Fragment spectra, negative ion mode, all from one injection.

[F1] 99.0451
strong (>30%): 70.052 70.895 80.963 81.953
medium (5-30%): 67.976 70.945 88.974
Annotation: Tentative composition C5H7O2-.

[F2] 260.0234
strong (>30%): 119.050 [C8H7O- loss of CH3NO5S] 180.066 [C9H10NO3- (*Oc1ccc(CC(N)C(=O)O)cc1)] 199.007 [C8H7O4S- loss of CH3NO2] 260.023 [C9H10NO6S- (precursor)]
medium (5-30%): 74.024 [C2H4NO2- glycinate] 79.957 93.034 [C6H5O- loss of C3H5NO5S] 163.040 [C9H7O3- loss of H3NO3S] 185.999 215.002 [C8H7O5S- loss of CH3NO]
weak (<5%): 72.009 [C2H2NO2- loss of C7H8O4S] 106.042 135.045 [C8H7O2- loss of CH3NO4S] 221.842
Annotation: Likely tyrosine O-sulfate, NC(Cc1ccc(OS(=O)(=O)O)cc1)C(=O)O (C9H11NO6S, [M-H]-). (p = 0.78).
Chance of each structure for C9H11NO6S [M-H]-: 78% tyrosine O-sulfate, NC(Cc1ccc(OS(=O)(=O)O)cc1)C(=O)O; 22% something else

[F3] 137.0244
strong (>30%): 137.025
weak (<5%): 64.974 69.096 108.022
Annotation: Ion C7H5O3-, likely [M-H]- of C7H6O3; structure open.

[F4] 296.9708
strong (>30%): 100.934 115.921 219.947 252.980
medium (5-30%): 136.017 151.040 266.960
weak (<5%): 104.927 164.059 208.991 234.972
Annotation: Likely inorganic or metal-containing ion. (p = 0.65).

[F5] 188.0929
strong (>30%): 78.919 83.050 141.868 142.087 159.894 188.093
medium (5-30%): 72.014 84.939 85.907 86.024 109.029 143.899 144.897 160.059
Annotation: Tentative composition C8H14NO4-. Much of the strong signal is not assigned to this ion.

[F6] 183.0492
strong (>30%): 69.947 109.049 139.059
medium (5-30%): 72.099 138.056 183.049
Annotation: Mass differences fit CO2 to 139.059, C2H2O3 to 109.049.

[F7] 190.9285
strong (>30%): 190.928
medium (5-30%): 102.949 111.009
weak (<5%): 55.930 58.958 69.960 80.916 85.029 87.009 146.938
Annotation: Likely inorganic or metal-containing ion. (p = 0.80).

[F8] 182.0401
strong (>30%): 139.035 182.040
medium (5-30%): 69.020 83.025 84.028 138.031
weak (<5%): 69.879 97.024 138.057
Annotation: Mass differences fit HNCO to 139.035. Small ions: 83.025 C3H3N2O-.
